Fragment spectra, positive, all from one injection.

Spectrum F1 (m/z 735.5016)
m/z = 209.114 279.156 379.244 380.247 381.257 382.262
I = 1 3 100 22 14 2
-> Candidate ion formulas, none certain: C42H71O10+, score 0.24. Retention 359 s.

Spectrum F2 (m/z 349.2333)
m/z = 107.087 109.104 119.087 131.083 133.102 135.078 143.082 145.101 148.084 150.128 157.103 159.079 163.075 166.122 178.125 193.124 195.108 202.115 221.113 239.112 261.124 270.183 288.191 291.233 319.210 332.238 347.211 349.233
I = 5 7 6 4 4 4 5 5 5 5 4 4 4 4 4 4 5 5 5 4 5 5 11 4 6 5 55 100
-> Best ion formula, uncertain: C21H33O4+. This spectrum alone may not be enough to confirm it. Retention 366 s.

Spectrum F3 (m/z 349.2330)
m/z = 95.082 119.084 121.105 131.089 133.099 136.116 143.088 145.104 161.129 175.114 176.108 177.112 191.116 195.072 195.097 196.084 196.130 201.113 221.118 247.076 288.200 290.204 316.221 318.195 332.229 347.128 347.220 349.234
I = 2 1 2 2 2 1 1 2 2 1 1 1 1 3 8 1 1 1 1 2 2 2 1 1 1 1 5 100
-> Unassigned. Retention 370 s.

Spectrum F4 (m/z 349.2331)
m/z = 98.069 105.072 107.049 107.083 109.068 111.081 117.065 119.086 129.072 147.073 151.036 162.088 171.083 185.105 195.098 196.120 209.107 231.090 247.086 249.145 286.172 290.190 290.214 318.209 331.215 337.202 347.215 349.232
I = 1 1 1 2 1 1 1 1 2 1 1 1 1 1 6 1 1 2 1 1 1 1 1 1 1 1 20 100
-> Candidate ion formulas, none certain: C16H33N2O6+, score 0.12. Retention 371 s.

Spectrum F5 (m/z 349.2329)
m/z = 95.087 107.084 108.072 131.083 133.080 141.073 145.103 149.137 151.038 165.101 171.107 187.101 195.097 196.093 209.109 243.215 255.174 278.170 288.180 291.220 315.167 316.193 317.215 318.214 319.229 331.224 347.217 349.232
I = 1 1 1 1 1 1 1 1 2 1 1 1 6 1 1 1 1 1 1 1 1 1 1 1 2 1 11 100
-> Mass differences fit H2O to 331.224. Candidate ion formulas, none certain: C16H33N2O6+, score 0.78. If right, neutral C16H32N2O6, [M+H]+. If C16H33N2O6+: fragment formulas: 331.224 C16H31N2O5+, 288.180 C14H26NO5+, 195.097 C6H15N2O5+, 165.101 C9H13N2O+, 151.038 C8H7O3+, 131.083 C5H11N2O2+, 107.084 C8H11+, 95.087 C7H11+. Retention 373 s.

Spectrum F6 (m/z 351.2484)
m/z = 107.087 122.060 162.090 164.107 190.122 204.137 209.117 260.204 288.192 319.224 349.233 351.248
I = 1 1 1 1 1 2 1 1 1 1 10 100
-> Mass differences fit CH4O to 319.224. Candidate ion formulas, none certain: C16H35N2O6+, score 0.10. Retention 382 s.

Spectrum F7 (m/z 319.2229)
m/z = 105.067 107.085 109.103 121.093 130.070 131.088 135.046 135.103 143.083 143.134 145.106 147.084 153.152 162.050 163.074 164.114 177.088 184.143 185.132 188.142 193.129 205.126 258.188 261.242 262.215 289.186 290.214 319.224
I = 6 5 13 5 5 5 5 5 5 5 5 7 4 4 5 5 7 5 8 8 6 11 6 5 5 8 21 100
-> Low-mass fragments fit 109.103 C8H13+. Retention 389 s.

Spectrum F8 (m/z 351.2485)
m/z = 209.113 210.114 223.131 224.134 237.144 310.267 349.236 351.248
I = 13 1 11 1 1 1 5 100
annotation = [C10H18NaO3+] - [C11H20NaO3+] - [C12H22NaO3+] - - [precursor]
-> A weak lead: MG 16:1, C19H36O4, [M+Na]+. Another ion of the same compound would help confirm this. Retention 390 s.

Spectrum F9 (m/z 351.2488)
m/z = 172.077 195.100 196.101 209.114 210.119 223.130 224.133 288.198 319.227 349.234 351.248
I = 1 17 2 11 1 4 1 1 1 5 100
annotation = - [C9H16NaO3+] - [C10H18NaO3+] - [C11H20NaO3+] - - - - [precursor]
-> Likely the lipid MG 16:1 (C19H36O4, [M+Na]+). Another ion of the same compound would help confirm this. Retention 391 s.

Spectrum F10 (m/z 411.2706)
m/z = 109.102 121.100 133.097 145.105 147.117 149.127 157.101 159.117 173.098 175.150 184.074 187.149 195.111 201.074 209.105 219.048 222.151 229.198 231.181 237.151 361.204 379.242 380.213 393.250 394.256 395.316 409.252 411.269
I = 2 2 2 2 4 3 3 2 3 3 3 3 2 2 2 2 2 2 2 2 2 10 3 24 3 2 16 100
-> Mass differences fit CH4O to 379.242. Low-mass fragments fit 157.101 C12H13+, 109.102 C8H13+. Retention 399 s.

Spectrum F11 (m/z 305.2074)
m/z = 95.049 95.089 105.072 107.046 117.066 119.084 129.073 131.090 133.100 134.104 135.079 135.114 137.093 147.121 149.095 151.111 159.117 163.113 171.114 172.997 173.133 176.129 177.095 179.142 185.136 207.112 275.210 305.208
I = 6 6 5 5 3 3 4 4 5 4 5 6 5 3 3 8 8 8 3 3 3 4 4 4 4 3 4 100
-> Best ion formula, uncertain: C17H30NaO3+. Another ion of the same compound would help confirm this. Retention 402 s.

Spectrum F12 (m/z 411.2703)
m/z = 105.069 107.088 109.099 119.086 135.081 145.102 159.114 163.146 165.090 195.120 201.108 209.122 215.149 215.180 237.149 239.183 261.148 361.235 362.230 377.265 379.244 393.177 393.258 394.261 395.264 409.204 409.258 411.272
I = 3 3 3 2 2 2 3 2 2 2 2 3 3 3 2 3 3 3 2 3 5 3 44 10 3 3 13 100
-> Mass differences fit H2O to 393.258, CH4O to 379.244. Retention 403 s.

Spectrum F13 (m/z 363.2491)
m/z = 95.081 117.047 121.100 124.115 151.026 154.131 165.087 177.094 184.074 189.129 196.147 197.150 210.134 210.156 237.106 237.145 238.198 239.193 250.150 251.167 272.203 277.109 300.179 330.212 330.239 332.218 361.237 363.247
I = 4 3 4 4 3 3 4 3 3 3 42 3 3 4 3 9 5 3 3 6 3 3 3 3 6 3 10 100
annotation = - - [C9H13+] - - - [C8H14NaO2+] - - [C13H17O+] - - - - - - - - - - - - - - - - - [precursor]
-> Best ion formula, uncertain: C20H36NaO4+. Another ion of the same compound would help confirm this. Retention 405 s.

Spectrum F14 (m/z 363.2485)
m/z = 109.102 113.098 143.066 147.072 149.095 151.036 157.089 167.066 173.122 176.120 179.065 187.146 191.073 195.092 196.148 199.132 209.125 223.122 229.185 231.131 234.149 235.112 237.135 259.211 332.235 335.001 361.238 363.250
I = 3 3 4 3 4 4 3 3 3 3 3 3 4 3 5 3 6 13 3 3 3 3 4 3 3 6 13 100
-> Best ion formula, uncertain: C20H36NaO4+. Another ion of the same compound would help confirm this. Retention 406 s.

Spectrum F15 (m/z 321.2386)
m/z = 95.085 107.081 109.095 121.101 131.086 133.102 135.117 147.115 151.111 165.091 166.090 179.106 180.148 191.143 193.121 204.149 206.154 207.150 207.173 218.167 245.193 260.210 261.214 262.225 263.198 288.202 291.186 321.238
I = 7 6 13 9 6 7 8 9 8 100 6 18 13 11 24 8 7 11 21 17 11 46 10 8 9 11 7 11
annotation = [C7H11+] - - [C9H13+] [C10H11+] [C10H13+] [C10H15+] [C11H15+] [C10H15O+] [C10H13O2+] - [C11H15O2+] - [C13H19O+] [C12H17O2+] - - - [C14H23O+] - - - - - [C17H27O2+] - - [precursor]
-> Best ion formula, uncertain: C20H33O3+. This scan alone may not settle the call. Retention 407 s.

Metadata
Source given for the study: animalia
Mass spectrometer: maXis
Preparation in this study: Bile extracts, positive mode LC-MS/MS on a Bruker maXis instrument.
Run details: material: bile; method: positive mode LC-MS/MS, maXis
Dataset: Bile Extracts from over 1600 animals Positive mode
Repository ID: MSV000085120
